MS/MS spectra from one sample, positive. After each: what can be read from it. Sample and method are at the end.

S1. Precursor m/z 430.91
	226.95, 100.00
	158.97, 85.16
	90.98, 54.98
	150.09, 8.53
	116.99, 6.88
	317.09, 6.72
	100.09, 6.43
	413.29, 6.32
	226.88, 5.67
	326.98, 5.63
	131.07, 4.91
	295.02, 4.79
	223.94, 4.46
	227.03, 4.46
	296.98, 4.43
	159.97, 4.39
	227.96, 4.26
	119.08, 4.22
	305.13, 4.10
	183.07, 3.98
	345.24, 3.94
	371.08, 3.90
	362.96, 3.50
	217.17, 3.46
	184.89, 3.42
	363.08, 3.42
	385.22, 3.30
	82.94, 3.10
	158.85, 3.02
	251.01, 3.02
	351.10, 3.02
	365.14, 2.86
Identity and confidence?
Likely inorganic or metal-containing ion. It comes off at 436 s.

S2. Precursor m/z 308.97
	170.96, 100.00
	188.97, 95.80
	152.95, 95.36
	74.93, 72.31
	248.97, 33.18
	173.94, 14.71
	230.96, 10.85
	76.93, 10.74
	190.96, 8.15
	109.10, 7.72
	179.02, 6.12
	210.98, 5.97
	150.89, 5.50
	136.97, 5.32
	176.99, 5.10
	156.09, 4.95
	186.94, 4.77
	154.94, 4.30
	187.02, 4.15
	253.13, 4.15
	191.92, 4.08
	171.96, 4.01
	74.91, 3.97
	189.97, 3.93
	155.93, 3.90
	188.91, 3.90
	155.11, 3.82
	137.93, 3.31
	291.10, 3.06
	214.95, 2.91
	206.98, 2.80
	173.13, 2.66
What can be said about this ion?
Likely inorganic or metal-containing ion. It comes off at 221 s.

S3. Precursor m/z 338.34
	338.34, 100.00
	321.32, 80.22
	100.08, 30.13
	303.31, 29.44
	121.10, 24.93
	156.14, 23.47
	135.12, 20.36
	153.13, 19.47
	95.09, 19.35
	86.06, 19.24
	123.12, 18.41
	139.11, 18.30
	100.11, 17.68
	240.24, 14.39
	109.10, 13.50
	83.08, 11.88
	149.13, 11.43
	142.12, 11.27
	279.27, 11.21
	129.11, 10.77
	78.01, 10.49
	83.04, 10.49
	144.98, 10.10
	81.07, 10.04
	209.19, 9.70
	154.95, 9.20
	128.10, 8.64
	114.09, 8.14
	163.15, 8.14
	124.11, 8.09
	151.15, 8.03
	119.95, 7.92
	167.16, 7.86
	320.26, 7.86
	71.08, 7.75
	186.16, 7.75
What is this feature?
Probably FA 22:1 amide, C22H43NO, as [M+H]+. It comes off at 320 s.

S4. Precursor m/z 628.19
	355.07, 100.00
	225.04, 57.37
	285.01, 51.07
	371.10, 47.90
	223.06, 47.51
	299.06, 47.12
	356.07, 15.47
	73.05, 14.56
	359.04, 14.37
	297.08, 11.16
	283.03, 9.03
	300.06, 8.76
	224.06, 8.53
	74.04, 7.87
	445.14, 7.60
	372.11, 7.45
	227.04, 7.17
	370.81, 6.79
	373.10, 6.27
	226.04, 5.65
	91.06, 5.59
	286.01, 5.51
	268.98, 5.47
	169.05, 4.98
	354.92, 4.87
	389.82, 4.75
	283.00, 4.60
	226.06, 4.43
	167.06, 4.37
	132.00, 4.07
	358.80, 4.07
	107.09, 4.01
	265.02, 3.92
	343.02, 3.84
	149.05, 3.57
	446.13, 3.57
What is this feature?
Likely siloxane background ion. It comes off at 305 s.

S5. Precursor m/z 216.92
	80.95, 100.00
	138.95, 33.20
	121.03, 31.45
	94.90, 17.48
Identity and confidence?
Ion formula probably C5H4Cl3O3+. A better scan would help confirm this. It comes off at 400 s.

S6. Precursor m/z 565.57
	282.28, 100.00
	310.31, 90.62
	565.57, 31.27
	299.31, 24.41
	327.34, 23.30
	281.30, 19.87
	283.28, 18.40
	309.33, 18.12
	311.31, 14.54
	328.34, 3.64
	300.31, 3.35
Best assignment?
[M+H]+ of C36H72N2O2; probably N-[2-(hexadecanoylamino)ethyl]octadecanamide, CCCCCCCCCCCCCCCCCC(=O)NCCNC(=O)CCCCCCCCCCCCCCC or a near isomer. Likely class: Fatty Acyls. It comes off at 340 s.
Ranked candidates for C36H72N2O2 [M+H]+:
N-[2-(hexadecanoylamino)ethyl]octadecanamide, CCCCCCCCCCCCCCCCCC(=O)NCCNC(=O)CCCCCCCCCCCCCCC 73%
not listed 27%

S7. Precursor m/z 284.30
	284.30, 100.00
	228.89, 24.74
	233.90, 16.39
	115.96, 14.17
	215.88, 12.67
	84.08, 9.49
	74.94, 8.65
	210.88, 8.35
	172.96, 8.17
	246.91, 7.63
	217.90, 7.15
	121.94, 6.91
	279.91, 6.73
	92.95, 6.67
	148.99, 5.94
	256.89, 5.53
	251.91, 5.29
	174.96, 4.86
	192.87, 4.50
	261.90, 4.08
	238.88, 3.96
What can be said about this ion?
Ion formula probably C18H38NO+. A better scan would help confirm this. It comes off at 322 s.

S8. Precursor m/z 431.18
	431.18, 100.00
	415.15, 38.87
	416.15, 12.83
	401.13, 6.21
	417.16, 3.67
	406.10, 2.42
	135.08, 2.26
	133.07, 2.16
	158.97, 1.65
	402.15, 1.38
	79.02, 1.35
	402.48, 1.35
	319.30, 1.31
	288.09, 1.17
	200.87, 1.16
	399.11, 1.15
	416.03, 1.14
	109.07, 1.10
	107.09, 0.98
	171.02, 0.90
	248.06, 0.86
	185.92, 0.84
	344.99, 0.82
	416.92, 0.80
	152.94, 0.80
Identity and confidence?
[M+H]+ of C26H26N2O2S; best candidate, uncertain: CC(C)(C)c1ccc2oc(-c3ccc(-c4nc5cc(C(C)(C)C)ccc5o4)s3)nc2c1. It comes off at 318 s.
Ranked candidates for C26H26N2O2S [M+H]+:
CC(C)(C)c1ccc2oc(-c3ccc(-c4nc5cc(C(C)(C)C)ccc5o4)s3)nc2c1 56%
CC1(C)CCN2CCC(C)(C)c3c2c1cc1cc(-c2nc4ccccc4s2)c(=O)oc31 5%
not listed 39%

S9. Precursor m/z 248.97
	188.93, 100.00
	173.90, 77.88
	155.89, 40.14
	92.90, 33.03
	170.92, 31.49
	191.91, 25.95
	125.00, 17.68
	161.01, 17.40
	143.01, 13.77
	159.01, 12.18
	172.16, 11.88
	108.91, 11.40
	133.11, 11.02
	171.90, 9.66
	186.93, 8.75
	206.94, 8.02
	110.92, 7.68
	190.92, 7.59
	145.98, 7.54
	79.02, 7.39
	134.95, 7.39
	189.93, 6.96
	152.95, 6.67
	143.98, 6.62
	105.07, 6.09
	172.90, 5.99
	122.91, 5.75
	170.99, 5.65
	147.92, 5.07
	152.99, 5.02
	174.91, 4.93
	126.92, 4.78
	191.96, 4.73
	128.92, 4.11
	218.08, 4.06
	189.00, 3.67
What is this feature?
Likely inorganic or metal-containing ion. A better scan would help confirm this. It comes off at 200 s.

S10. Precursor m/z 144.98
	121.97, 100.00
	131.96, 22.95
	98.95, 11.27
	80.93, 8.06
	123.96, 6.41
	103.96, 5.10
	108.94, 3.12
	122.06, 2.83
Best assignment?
Likely inorganic or metal-containing ion. It comes off at 419 s.

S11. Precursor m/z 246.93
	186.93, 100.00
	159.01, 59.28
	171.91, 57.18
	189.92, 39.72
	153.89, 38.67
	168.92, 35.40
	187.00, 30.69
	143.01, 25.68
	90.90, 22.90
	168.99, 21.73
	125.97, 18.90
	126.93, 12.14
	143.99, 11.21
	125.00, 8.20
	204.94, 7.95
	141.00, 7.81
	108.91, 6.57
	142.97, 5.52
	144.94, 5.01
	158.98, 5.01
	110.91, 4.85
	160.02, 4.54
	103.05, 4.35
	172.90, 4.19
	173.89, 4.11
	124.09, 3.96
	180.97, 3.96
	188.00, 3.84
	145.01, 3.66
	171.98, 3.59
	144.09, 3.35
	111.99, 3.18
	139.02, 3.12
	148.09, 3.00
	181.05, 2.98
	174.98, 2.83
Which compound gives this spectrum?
Likely inorganic or metal-containing ion. A better scan would help confirm this. It comes off at 217 s.

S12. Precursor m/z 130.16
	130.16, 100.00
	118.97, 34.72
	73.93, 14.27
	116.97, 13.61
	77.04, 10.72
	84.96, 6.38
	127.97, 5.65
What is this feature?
The ion is C8H20N+. A better scan would help confirm this. It comes off at 386 s.

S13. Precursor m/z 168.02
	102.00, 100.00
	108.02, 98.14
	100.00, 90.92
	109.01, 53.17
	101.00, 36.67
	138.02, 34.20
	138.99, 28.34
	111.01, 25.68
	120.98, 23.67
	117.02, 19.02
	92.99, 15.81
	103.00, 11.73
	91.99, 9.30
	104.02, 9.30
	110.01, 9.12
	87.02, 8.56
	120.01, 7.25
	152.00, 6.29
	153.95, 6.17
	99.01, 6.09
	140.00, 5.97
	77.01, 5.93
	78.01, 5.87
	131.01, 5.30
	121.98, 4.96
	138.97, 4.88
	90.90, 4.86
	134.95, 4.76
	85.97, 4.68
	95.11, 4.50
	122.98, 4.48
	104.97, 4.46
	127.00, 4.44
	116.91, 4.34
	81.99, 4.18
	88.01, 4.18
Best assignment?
Reads as magnesium adduct ion (MgC5H8N2OS+). It comes off at 196 s.

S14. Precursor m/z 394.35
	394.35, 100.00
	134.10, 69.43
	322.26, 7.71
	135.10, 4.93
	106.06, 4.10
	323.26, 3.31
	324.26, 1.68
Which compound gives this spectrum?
Likely DODPA, CC(C)(C)CC(C)(C)c1ccc(Nc2ccc(C(C)(C)CC(C)(C)C)cc2)cc1 (C28H43N, [M+H]+). Likely class: Benzene and substituted derivatives. It comes off at 341 s.
Ranked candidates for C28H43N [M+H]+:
DODPA, CC(C)(C)CC(C)(C)c1ccc(Nc2ccc(C(C)(C)CC(C)(C)C)cc2)cc1 70%
CCCCCC(C)(C)c1ccc(Nc2ccc(C(C)(C)CCCCC)cc2)cc1 12%
CCC(C)(C)C(C)(C)c1ccc(Nc2ccc(C(C)(C)C(C)(C)CC)cc2)cc1 4%
not listed 14%

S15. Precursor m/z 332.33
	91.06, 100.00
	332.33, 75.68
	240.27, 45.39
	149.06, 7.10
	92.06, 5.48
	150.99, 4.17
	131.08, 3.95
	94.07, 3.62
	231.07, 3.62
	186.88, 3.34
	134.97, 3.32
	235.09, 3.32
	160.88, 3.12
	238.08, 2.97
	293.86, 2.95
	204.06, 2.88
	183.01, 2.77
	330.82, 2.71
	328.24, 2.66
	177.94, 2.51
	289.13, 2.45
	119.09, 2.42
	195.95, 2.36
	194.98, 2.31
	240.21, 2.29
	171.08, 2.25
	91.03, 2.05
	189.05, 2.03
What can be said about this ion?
[M]+ of C23H42N; probably Benzyl-dimethyl-tetradecylammonium, CCCCCCCCCCCCCC[N+](C)(C)Cc1ccccc1 or a near isomer. A better scan would help confirm this. It comes off at 239 s.
Ranked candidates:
Benzyl-dimethyl-tetradecylammonium, CCCCCCCCCCCCCC[N+](C)(C)Cc1ccccc1 as [M]+ 36%
Piptamine(antibiotic), CCCCCCCCCCCCCCCN(C)Cc1ccccc1 as [M+H]+ 5%
N-benzylhexadecan-1-amine, CCCCCCCCCCCCCCCCNCc1ccccc1 as [M+H]+ 4%
not listed 55%

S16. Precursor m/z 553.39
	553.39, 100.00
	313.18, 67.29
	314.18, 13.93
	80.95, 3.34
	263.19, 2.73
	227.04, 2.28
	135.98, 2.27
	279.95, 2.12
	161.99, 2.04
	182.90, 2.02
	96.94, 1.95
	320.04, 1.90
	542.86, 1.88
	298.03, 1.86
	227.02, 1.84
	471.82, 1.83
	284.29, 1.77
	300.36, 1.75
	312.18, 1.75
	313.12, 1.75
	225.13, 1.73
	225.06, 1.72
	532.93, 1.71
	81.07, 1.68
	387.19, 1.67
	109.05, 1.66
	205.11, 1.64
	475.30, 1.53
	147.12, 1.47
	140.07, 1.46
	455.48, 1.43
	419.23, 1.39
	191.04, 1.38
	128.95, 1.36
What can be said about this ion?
Ion formula probably C30H58NaO5S+. It comes off at 350 s.
Ranked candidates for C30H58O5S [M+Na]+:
Didodecyl 3,3'-sulphinylbispropionate, CCCCCCCCCCCCOC(=O)CC[S+]([O-])CCC(=O)OCCCCCCCCCCCC 37%
not listed 63%

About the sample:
MS platform: Maxis II HD Bruker q-TOF
Sample metadata: run type: standard
Study: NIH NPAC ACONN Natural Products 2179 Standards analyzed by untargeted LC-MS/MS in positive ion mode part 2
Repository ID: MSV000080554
